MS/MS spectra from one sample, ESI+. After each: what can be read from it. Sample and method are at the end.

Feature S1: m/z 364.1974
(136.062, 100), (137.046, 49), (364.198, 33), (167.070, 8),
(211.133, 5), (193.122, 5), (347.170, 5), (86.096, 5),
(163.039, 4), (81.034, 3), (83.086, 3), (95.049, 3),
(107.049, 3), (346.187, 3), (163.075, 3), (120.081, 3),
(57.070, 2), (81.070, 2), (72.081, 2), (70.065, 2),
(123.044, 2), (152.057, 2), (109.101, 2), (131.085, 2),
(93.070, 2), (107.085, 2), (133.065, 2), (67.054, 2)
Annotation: Best ion formula, uncertain: C17H26N5O4+. Confidence 0.66. Retention time: 2.6 min.
Fragment ions: 86.096 = C5H12N+; 136.062 = C5H6N5+; 137.046 = C5H5N4O+; 167.070 = C9H11O3+; 193.122 = C12H17O2+; 211.133 = C12H19O3+; 347.170 = C17H23N4O4+ (NH3 lost); 364.198 = C17H26N5O4+ precursor

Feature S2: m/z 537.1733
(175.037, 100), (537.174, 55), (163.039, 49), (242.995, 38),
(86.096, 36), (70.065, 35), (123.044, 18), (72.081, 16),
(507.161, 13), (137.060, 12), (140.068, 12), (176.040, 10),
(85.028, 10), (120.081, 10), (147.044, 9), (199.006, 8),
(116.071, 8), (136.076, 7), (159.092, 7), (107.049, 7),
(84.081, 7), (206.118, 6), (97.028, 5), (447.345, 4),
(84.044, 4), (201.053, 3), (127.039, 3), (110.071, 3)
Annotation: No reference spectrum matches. Formula: undetermined. Neutral losses: CH2O to 507.161. Low-mass fragments fit 159.092 C10H11N2+, 120.081 C8H10N+, 116.071 C5H10NO2+, 86.096 C5H12N+, 85.028 C4H5O2+, 84.081 C5H10N+, 72.081 C4H10N+, 70.065 C4H8N+. Retention time: 2.6 min.

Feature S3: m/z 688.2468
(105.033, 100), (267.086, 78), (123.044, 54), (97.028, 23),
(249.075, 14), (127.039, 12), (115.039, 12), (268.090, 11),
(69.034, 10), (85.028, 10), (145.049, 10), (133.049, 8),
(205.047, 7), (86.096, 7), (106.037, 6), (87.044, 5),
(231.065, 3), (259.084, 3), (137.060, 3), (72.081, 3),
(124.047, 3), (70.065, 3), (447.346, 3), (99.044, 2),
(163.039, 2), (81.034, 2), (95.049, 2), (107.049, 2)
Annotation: Best ion formula, uncertain: C30H42NO17+. Confidence 0.60. Retention time: 2.6 min.
Fragment ions: 69.034 = C4H5O+; 85.028 = C4H5O2+; 87.044 = C4H7O2+; 97.028 = C5H5O2+; 105.033 = C7H5O+; 115.039 = C5H7O3+; 123.044 = C7H7O2+; 127.039 = C6H7O3+; 133.049 = C5H9O4+; 145.049 = C6H9O4+; 249.075 = C13H13O5+; 267.086 = C13H15O6+

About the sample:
Sample origin: Mus musculus
Mass spectrometer: Q Exactive
Method: C18 UHPLC, Q Exactive, positive mode
Material: feces
Strain: C57BL/6N
Data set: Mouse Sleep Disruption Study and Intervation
Keywords: Sleep Disruption
